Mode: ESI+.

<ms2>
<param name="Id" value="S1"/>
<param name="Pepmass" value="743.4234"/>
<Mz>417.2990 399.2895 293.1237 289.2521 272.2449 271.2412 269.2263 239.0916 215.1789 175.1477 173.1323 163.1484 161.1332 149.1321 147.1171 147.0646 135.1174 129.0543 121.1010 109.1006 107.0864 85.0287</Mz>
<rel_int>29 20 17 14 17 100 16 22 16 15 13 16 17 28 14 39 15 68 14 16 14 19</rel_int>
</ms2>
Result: Ion C38H63O14+, likely [M+H]+ of C38H62O14; structure open. RT = 5.0 min.
Peak assignments: 417.2990: C26H41O4+ | 399.2895: C26H39O3+ | 293.1237: C12H21O8+ | 289.2521: C20H33O+ | 271.2412: C20H31+ | 269.2263: C20H29+ | 239.0916: C12H15O5+ | 215.1789: C16H23+ | 175.1477: C13H19+ | 173.1323: C13H17+ | 163.1484: C12H19+ | 161.1332: C12H17+ | 149.1321: C11H17+ | 147.1171: C11H15+ | 147.0646: C6H11O4+ | 135.1174: C10H15+ | 129.0543: C6H9O3+ | 121.1010: C9H13+ | 109.1006: C8H13+ | 107.0864: C8H11+ | 85.0287: C4H5O2+

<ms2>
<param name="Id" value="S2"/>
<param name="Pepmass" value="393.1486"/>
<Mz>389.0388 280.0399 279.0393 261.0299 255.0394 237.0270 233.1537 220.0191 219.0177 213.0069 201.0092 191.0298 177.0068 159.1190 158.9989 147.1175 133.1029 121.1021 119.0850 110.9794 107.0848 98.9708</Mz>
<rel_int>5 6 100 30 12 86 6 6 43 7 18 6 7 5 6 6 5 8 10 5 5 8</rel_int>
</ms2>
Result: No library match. Formula: undetermined. By mass alone: 147.1175 C11H15+, 119.0850 C9H11+. RT = 5.0 min

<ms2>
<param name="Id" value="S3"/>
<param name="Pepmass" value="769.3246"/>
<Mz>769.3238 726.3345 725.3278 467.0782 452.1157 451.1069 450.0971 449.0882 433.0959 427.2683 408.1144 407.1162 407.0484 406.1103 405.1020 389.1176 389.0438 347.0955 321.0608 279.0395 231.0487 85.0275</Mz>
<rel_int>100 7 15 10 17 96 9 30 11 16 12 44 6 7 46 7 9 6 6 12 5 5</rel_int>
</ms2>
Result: Ion C35H54NaO17+, likely [M+Na]+ of C35H54O17; structure open. RT = 5.0 min.
Peak assignments: 769.3238: precursor | 467.0782: C18H20NaO13+ | 452.1157: C17H24O14+• | 449.0882: C15H22NaO14+ | 408.1144: C30H16O2+• | 389.1176: C27H17O3+ | 321.0608: C15H13O8+ | 231.0487: C9H11O7+ | 85.0275: C4H5O2+

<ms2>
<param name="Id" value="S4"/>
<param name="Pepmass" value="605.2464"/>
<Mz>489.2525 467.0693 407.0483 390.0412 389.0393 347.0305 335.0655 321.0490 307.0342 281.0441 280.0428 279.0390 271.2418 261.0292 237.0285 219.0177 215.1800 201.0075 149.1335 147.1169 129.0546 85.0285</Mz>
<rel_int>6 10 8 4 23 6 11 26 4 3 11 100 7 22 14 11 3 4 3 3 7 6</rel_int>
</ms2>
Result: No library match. Formula: undetermined. By mass alone: 129.0546 C6H9O3+, 85.0285 C4H5O2+. RT = 5.0 min

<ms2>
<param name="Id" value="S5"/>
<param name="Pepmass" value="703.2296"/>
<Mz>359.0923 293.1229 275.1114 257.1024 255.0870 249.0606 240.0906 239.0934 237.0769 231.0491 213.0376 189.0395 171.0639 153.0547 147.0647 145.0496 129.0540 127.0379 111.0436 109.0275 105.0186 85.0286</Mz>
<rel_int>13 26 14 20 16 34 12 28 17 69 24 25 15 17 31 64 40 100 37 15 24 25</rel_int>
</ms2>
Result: Best ion formula, uncertain: C27H43O21+. Likely class: Organooxygen compounds. RT = 5.0 min.
Peak assignments: 359.0923: C22H15O5+ | 293.1229: C12H21O8+ | 275.1114: C12H19O7+ | 257.1024: C12H17O6+ | 255.0870: C12H15O6+ | 249.0606: C9H13O8+ | 231.0491: C9H11O7+ | 189.0395: C7H9O6+ | 153.0547: C8H9O3+ | 147.0647: C6H11O4+ | 145.0496: C6H9O4+ | 129.0540: C6H9O3+ | 127.0379: C6H7O3+ | 111.0436: C6H7O2+ | 109.0275: C6H5O2+ | 105.0186: C3H5O4+ | 85.0286: C4H5O2+

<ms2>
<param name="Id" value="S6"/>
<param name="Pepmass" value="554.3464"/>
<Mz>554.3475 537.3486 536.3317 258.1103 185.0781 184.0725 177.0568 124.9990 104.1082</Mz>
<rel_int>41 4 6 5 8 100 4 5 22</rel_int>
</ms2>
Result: Ion C26H53NO9P+, likely [M+H]+ of C26H52NO9P; structure open. Likely class: Glycerophospholipids. RT = 5.3 min.
Peak assignments: 554.3475: precursor | 536.3317: C26H51NO8P+ loss of H2O | 258.1103: C8H21NO6P+ | 184.0725: C5H15NO4P+ | 124.9990: C2H6O4P+
Possible structures for C26H52NO9P [M+H]+ (probability): CC(=O)OC(COCCCCCCCCCCCCCCCC(=O)O)COP(=O)([O-])OCC[N+](C)(C)C (9%) | something else (91%)

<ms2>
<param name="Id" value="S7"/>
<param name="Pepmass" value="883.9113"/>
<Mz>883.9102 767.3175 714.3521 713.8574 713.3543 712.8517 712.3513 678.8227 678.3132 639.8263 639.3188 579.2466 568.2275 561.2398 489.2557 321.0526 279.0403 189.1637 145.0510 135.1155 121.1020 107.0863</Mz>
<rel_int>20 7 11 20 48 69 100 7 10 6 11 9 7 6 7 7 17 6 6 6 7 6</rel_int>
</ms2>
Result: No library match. Formula: undetermined. RT = 5.4 min

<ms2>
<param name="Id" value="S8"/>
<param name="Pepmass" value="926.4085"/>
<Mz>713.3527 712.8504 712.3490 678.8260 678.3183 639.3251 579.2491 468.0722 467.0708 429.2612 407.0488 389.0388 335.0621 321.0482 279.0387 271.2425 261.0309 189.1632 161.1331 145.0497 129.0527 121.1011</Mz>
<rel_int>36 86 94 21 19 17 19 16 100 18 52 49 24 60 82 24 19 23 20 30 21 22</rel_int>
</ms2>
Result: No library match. Formula: undetermined. By mass alone: 161.1331 C12H17+, 121.1011 C9H13+. RT = 5.4 min

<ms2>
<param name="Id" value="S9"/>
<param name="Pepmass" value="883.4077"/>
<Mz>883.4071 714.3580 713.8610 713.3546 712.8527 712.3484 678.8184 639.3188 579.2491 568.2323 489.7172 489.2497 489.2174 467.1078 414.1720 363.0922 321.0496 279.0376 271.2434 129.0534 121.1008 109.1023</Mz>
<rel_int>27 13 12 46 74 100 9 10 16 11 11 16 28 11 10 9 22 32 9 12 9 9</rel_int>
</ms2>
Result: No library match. Formula: undetermined. By mass alone: 121.1008 C9H13+. RT = 5.6 min

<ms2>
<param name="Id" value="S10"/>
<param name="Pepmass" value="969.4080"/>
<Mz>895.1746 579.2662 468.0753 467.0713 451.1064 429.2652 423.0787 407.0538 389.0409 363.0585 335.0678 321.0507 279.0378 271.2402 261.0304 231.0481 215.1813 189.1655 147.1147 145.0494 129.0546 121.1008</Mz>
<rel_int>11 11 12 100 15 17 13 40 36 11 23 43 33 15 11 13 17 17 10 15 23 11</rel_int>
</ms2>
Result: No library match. Formula: undetermined. By mass alone: 129.0546 C6H9O3+, 121.1008 C9H13+. RT = 5.6 min

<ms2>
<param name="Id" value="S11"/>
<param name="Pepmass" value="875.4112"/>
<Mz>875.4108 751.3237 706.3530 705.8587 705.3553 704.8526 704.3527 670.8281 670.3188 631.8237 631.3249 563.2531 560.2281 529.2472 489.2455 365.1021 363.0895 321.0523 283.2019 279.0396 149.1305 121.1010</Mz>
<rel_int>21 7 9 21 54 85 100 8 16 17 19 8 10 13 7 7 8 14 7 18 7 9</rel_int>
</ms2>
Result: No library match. Formula: undetermined. By mass alone: 121.1010 C9H13+. RT = 5.7 min

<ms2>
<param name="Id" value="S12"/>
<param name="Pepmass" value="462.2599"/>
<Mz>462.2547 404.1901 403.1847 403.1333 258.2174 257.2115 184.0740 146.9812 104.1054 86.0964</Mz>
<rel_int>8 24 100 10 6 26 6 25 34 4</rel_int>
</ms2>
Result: Likely the lipid LPC 12:0 (C20H42NO7P, [M+Na]+). RT = 5.8 min.
Peak assignments: 462.2547: precursor | 403.1847: C17H33NaO7P+ loss of C3H9N | 257.2115: C15H29O3+ | 146.9812: C2H5NaO4P+ | 86.0964: C5H12N+

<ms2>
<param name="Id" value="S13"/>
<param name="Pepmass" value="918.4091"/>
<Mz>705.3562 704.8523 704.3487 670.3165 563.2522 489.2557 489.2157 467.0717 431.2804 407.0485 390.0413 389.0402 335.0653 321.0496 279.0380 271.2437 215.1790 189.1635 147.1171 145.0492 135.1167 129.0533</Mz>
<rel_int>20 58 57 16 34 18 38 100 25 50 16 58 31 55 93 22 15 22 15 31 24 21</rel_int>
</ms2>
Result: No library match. Formula: undetermined. By mass alone: 147.1171 C11H15+, 135.1167 C10H15+. RT = 5.9 min

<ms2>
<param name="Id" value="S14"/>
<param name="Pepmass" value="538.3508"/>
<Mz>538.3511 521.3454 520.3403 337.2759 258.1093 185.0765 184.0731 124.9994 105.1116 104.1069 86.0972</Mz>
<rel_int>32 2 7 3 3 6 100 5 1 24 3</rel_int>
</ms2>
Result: Likely the lipid LPC 18:1;O (C26H52NO8P, [M+H]+). RT = 5.9 min.
Peak assignments: 538.3511: precursor | 520.3403: C26H51NO7P+ loss of H2O | 184.0731: C5H15NO4P+ | 124.9994: C2H6O4P+ | 104.1069: C5H14NO+

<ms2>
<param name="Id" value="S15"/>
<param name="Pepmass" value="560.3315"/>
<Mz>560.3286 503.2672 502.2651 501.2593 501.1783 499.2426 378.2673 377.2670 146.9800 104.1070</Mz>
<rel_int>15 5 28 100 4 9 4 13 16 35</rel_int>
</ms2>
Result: Ion C26H52NNaO8P+, likely [M+Na]+ of C26H52NO8P; structure open. RT = 5.9 min.
Peak assignments: 560.3286: precursor | 501.2593: C23H43NaO8P+ loss of C3H9N | 104.1070: C5H14NO+

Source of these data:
Source given for the study: food metagenome
Instrument: maXis
Preparation in this study: Standard ethanol extraction of food; C18 reversed-phase UHPLC, Bruker maXis Impact, positive polarity LC-MS/MS.
Extract: ethanol
Method: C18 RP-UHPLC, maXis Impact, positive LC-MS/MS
Material: Spanish_rice_fat_added_in_cooking
Title: GFOP - Food - Plate13 complex
Accession: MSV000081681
